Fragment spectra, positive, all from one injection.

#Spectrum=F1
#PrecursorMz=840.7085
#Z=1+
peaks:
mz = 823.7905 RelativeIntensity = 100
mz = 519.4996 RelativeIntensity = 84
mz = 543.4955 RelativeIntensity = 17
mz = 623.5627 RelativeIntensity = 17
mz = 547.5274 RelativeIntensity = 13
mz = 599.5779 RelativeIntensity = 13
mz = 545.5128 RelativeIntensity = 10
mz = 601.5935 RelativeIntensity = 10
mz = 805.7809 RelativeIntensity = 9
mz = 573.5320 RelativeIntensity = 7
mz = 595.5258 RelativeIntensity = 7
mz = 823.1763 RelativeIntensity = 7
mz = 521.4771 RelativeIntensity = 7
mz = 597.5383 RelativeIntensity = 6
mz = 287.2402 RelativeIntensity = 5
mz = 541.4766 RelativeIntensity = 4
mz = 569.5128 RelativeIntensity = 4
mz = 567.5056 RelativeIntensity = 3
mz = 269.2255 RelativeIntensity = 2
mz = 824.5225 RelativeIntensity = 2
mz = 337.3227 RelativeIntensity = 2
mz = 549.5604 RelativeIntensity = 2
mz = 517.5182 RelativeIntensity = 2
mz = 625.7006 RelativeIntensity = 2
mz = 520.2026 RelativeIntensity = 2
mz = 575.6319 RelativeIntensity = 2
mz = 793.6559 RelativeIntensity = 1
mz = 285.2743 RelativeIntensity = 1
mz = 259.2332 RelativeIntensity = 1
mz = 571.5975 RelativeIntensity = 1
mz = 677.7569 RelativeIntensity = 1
Tentative composition C53H94NO6+. Retention time: 1563 s.

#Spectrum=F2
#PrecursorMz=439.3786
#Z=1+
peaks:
mz = 439.3796 RelativeIntensity = 100 ion = precursor
mz = 95.0855 RelativeIntensity = 72 ion = C7H11+
mz = 109.1013 RelativeIntensity = 63 ion = C8H13+
mz = 183.1749 RelativeIntensity = 36 ion = C12H23O+
mz = 127.1120 RelativeIntensity = 26 ion = C8H15O+
mz = 383.1414 RelativeIntensity = 19
mz = 123.1171 RelativeIntensity = 17 ion = C9H15+
mz = 327.0789 RelativeIntensity = 15
mz = 97.1012 RelativeIntensity = 12 ion = C7H13+
mz = 155.1435 RelativeIntensity = 10 ion = C10H19O+
mz = 165.1642 RelativeIntensity = 8 ion = C12H21+
mz = 137.1329 RelativeIntensity = 6 ion = C10H17+
mz = 239.2373 RelativeIntensity = 6 ion = C16H31O+
mz = 211.2064 RelativeIntensity = 5 ion = C14H27O+
mz = 111.1171 RelativeIntensity = 3 ion = C8H15+
mz = 267.1211 RelativeIntensity = 2
mz = 379.1769 RelativeIntensity = 2
mz = 123.0412 RelativeIntensity = 1
mz = 325.1605 RelativeIntensity = 1
mz = 351.1799 RelativeIntensity = 1
mz = 221.2290 RelativeIntensity = 1
mz = 193.0848 RelativeIntensity = 1
mz = 193.1955 RelativeIntensity = 1
mz = 309.1722 RelativeIntensity = 1
mz = 412.2557 RelativeIntensity = 1
mz = 208.8804 RelativeIntensity = 1
mz = 251.1290 RelativeIntensity = 1
mz = 209.0794 RelativeIntensity = 1
mz = 176.0011 RelativeIntensity = 1
Tentative composition C27H51O4+. Retention time: 1563 s.

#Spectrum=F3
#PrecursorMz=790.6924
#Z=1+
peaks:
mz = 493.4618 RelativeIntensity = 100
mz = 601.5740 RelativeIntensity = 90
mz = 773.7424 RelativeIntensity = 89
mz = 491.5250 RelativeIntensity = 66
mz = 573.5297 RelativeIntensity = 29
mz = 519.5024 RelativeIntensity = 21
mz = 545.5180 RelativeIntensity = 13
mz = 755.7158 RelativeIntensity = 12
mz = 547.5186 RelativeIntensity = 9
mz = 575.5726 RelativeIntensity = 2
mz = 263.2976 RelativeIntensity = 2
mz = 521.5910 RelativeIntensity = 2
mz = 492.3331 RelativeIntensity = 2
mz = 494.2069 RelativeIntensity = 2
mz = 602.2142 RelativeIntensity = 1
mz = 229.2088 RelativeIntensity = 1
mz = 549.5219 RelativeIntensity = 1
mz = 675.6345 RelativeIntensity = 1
Tentative composition C49H92NO6+. Retention time: 1566 s.

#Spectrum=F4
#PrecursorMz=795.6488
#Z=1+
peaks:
mz = 795.6494 RelativeIntensity = 100 ion = precursor
mz = 493.4266 RelativeIntensity = 11 ion = C31H57O4+
mz = 515.4084 RelativeIntensity = 10
mz = 513.3927 RelativeIntensity = 10
mz = 491.4109 RelativeIntensity = 9 ion = C31H55O4+
mz = 623.5027 RelativeIntensity = 7 ion = C39H68NaO4+
mz = 601.5204 RelativeIntensity = 6 ion = C39H69O4+
mz = 519.4426 RelativeIntensity = 2 ion = C33H59O4+
mz = 541.4242 RelativeIntensity = 2
mz = 573.4899 RelativeIntensity = 2 ion = C37H65O4+
mz = 595.4721 RelativeIntensity = 2 ion = C37H64NaO4+
mz = 494.4299 RelativeIntensity = 2
mz = 95.0855 RelativeIntensity = 1 ion = C7H11+
mz = 155.1434 RelativeIntensity = 1 ion = C10H19O+
mz = 516.4116 RelativeIntensity = 1
mz = 567.4390 RelativeIntensity = 1 ion = C35H60NaO4+
mz = 514.3954 RelativeIntensity = 1
mz = 492.4136 RelativeIntensity = 1
mz = 602.5244 RelativeIntensity = 1
mz = 263.2378 RelativeIntensity = 1 ion = C18H31O+
mz = 265.2537 RelativeIntensity = 1 ion = C18H33O+
mz = 109.1014 RelativeIntensity = 1 ion = C8H13+
mz = 545.4578 RelativeIntensity = 1 ion = C35H61O4+
mz = 624.5037 RelativeIntensity = 1
mz = 303.2302 RelativeIntensity = 1 ion = C18H32NaO2+
mz = 547.4745 RelativeIntensity = 1 ion = C35H63O4+
mz = 569.4549 RelativeIntensity = 1
mz = 121.1015 RelativeIntensity = 1 ion = C9H13+
mz = 135.1171 RelativeIntensity = 1 ion = C10H15+
mz = 137.1329 RelativeIntensity = 1 ion = C10H17+
mz = 539.4083 RelativeIntensity = 1 ion = C33H56NaO4+
mz = 123.1171 RelativeIntensity = 1 ion = C9H15+
mz = 597.4852 RelativeIntensity = 1 ion = C37H66NaO4+
Tentative composition C49H88NaO6+. Retention time: 1570 s.

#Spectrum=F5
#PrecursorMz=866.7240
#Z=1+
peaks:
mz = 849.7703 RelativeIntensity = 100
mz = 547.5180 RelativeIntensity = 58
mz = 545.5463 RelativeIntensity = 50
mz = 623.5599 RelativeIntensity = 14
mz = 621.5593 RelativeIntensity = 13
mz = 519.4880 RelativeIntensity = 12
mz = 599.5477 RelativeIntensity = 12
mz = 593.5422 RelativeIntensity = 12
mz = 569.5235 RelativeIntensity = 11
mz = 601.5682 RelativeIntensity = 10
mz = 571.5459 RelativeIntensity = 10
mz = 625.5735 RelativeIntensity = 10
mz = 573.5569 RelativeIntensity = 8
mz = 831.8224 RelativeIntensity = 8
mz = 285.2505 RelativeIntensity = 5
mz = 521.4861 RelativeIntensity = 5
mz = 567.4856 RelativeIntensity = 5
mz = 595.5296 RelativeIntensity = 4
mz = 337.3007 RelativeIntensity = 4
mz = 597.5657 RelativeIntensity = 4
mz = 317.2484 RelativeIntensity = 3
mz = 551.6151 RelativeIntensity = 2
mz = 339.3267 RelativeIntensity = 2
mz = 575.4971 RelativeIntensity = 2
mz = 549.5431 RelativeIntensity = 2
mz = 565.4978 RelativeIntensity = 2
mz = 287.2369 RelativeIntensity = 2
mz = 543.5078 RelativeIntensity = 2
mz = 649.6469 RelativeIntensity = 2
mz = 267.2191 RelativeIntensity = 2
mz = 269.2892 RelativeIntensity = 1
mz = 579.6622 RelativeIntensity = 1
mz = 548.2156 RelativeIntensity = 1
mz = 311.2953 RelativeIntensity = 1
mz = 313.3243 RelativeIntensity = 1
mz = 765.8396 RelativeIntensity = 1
Tentative composition C55H96NO6+. Retention time: 1575 s.

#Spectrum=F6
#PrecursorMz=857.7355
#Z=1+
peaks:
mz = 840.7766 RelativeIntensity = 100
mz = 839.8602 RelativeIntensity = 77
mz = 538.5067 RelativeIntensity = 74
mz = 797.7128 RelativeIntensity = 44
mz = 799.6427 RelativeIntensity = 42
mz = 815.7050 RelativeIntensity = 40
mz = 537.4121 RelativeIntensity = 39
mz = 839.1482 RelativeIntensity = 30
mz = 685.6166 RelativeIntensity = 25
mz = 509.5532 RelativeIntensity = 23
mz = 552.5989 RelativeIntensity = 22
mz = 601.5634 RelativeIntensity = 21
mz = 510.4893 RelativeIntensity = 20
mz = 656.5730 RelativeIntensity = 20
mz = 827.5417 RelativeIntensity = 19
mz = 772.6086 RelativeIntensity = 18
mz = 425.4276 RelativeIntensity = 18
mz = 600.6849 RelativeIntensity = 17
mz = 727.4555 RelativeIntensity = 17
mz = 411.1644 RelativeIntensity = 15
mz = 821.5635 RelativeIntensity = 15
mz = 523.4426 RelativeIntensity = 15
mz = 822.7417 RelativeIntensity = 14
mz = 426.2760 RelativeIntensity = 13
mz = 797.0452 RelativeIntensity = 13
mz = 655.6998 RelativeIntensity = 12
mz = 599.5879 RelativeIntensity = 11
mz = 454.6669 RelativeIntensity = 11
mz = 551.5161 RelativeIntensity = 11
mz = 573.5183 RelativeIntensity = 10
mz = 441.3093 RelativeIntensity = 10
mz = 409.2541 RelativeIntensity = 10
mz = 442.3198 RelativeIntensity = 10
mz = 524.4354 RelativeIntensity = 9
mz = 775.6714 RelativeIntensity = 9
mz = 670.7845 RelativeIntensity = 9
Tentative composition C53H97N2O6+. Another ion of the same compound would help confirm this. Retention time: 1576 s.

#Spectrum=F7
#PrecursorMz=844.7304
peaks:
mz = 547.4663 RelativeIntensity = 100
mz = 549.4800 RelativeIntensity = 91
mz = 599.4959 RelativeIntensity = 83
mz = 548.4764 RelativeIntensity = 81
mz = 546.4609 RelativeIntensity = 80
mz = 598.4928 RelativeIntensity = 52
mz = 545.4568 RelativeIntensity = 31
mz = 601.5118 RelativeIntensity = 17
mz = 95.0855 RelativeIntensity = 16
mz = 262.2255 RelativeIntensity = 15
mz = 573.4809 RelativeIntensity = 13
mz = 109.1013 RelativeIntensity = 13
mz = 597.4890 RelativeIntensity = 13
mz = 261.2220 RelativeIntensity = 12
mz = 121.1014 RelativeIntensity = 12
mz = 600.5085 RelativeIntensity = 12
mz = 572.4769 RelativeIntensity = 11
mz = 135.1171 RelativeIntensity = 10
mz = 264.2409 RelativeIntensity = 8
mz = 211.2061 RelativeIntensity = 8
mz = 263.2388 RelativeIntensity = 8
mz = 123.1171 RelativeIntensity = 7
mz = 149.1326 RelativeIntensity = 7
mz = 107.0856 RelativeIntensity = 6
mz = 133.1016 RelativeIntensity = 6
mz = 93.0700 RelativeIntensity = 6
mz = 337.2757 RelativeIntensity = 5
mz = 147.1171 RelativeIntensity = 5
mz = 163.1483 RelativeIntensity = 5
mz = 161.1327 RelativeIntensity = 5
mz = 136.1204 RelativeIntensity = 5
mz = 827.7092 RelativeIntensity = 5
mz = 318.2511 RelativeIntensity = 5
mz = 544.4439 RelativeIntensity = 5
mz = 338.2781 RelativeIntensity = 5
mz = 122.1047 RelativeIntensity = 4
Composition C53H96NO6+; not identified further. The selected precursor is its M+2 isotope peak. Retention time: 1582 s.

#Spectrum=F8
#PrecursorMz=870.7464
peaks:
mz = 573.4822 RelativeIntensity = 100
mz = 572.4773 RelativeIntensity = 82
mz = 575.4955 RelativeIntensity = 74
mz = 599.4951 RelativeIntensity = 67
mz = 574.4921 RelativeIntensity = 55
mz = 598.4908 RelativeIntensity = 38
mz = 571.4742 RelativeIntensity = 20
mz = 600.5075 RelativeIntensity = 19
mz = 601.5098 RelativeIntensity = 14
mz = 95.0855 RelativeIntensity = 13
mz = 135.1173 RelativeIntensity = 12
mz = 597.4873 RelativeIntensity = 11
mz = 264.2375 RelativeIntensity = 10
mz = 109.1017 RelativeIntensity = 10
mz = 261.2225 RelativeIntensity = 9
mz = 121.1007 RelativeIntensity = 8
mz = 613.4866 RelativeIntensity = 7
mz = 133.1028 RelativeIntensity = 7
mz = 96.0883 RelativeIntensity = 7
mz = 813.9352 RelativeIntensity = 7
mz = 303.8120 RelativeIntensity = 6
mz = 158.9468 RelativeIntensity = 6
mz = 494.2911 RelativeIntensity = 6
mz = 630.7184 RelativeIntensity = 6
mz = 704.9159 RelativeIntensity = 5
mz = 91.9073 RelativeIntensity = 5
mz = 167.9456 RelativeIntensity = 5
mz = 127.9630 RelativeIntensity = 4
Tentative composition C55H98NO6+. The selected precursor is its M+2 isotope peak. Retention time: 1584 s.

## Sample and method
Mass spectrometer: LTQ Velos ETD
Method: LC-MS/MS lipidomics positive mode
Run type: pooled QC
Data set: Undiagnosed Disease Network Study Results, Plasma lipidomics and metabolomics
